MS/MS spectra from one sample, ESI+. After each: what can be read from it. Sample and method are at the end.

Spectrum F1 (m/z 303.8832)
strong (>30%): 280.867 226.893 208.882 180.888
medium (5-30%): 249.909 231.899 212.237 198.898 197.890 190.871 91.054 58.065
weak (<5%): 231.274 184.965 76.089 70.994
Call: Reads as inorganic or metal-containing ion. Observed at 405 s. Energy setting: 35.

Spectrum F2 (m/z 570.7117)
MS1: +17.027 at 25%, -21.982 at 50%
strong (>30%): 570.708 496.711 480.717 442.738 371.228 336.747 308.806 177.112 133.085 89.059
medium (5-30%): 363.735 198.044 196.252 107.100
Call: Reads as inorganic or metal-containing ion. Observed at 404 s. Energy setting: 35.

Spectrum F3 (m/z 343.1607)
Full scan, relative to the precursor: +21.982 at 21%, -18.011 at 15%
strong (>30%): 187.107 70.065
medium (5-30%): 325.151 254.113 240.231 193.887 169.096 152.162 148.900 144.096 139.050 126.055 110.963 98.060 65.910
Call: Tentative composition C14H23N4O6+. Observed at 406 s. Energy setting: 35.
Chance of each structure for C14H22N4O6 [M+H]+: 0.04 CC(NC(=O)C1CCCN1C(=O)C(CCC(N)=O)NC=O)C(=O)O (in silico); 0.03 NC(=O)C1CC(O)CN1C(=O)C1CCCN1C(=O)C(N)CC(=O)O (in silico); 0.03 CC(=O)NC(CC(N)=O)C(=O)N1CCCC1C(=O)NC(C)C(=O)O (in silico); 0.90 not listed

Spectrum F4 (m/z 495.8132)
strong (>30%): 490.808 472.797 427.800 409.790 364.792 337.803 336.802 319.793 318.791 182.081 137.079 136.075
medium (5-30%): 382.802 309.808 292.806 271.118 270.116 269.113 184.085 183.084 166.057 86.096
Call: Reads as inorganic or metal-containing ion. A better scan would help confirm this. The spectrum may be mixed. Observed at 407 s. Energy setting: 35.

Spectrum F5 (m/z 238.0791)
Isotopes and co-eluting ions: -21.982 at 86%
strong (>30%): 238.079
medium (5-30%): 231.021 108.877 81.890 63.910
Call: The ion is C8H13N3NaO4+. This ion alone may not settle the call. Observed at 406 s. Energy setting: 35.

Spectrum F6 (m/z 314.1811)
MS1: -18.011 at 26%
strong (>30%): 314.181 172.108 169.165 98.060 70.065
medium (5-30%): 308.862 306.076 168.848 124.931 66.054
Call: C13H24N5O4+; most likely C13H23N5O4 as [M+H]+. No structure assigned. A better scan would help confirm this. Observed at 406 s. Energy setting: 35.
Chance of each structure for C13H23N5O4 [M+H]+: 0.14 COC(=O)C(CCCN=C(N)N)NC(=O)C1CCCN1C=O (in silico); 0.86 not listed

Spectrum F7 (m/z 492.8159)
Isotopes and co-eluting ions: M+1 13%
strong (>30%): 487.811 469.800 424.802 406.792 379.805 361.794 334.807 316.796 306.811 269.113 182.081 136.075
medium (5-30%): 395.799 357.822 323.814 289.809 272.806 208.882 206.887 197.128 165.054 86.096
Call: Reads as inorganic or metal-containing ion. Observed at 404 s. Energy setting: 35.

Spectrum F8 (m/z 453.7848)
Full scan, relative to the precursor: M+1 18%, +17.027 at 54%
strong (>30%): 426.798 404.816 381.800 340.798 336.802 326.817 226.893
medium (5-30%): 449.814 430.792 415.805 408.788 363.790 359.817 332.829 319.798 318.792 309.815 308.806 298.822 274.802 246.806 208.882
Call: Reads as inorganic or metal-containing ion. Observed at 405 s. Energy setting: 35.

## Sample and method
Species: Homo sapiens
Mass spectrometer: Obitrap ID-X Tribrid
Time: 790 days post-mortem
Clinical group: deceased body donor
Method: HILIC, positive ESI, metabolomics
Material: tibial bone
Decomposition stage: Skeletonised
Project: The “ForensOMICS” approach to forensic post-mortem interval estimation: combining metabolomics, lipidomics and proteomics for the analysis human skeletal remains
